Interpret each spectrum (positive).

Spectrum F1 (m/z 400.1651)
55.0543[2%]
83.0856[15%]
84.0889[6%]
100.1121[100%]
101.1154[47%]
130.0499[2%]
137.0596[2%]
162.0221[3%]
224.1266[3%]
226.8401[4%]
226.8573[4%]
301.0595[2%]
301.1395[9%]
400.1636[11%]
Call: Fragments with one fitting formula: 100.1121 C6H14N+, 83.0856 C6H11+. CE 30.

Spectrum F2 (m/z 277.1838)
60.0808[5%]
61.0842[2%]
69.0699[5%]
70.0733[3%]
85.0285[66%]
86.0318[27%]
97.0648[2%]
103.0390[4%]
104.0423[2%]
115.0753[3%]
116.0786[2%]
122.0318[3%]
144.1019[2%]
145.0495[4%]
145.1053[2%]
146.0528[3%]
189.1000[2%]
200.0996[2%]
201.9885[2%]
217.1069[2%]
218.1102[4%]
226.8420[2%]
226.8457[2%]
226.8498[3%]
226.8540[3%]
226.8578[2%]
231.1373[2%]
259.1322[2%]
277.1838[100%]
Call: The ion is C13H26NO5+. Class: Fatty Acyls. The selected precursor is its M+1 isotope peak. Confidence 0.98. CE 30.

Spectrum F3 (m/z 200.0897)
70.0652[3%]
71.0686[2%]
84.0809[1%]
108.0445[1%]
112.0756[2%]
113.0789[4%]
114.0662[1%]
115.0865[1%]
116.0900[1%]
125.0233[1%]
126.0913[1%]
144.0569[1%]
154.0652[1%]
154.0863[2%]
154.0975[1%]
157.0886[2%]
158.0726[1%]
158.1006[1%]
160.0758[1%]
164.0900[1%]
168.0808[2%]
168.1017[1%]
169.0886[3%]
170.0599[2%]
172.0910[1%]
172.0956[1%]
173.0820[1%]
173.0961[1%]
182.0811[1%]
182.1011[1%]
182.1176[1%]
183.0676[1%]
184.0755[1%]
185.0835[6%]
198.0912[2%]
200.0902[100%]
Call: Mass differences fit CO to 172.0956. Fragments with one fitting formula: 154.0975 C7H12N3O+, 126.0913 C7H12NO+, 112.0756 C6H10NO+, 84.0809 C5H10N+, 70.0652 C4H8N+. CE 30.

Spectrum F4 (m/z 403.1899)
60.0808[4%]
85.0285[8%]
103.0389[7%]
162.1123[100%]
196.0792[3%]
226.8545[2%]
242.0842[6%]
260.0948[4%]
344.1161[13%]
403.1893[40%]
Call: Ranked ion formulas (unconfirmed): C18H31N2O6S+ (92% of fragment height). Mass differences fit C3H9N to 344.1161. Fragments with one fitting formula: 162.1123 C7H16NO3+, 103.0389 C4H7O3+, 85.0285 C4H5O2+. CE 30.

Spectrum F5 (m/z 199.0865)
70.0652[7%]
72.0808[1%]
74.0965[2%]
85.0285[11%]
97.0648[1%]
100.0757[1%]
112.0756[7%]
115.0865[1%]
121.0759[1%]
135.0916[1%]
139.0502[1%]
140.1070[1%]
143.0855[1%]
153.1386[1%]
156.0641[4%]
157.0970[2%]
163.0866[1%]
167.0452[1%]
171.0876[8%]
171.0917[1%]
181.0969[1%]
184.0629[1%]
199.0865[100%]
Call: The ion is C12H11N2O+. May be an in-source fragment. CE 30.

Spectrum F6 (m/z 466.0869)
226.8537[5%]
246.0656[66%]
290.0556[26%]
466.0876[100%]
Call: Ranked ion formulas (unconfirmed): C18H22NNaO10P+ (81% of fragment height). Mass differences fit C6H8O6 to 290.0556. CE 30.

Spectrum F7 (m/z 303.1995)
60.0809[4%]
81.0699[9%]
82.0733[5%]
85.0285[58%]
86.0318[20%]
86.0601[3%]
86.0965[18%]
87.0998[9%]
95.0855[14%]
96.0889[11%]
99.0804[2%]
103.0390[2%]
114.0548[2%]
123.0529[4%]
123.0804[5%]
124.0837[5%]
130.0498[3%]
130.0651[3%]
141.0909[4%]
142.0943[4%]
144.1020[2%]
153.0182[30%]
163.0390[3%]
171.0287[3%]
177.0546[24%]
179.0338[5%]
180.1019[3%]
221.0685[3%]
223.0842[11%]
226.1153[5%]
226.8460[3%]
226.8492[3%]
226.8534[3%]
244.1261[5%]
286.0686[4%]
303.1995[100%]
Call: A weak lead: CAR 8:1;O, C15H27NO5, [M+H]+. The selected precursor is its M+1 isotope peak. Confidence 0.57. CE 30.

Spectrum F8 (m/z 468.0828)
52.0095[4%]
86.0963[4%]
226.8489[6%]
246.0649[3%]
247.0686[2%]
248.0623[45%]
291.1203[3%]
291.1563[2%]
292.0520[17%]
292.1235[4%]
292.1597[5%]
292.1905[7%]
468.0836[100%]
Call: Mass differences fit C6H8O6 to 292.0520. Fragments with one fitting formula: 86.0963 C5H12N+. CE 30.
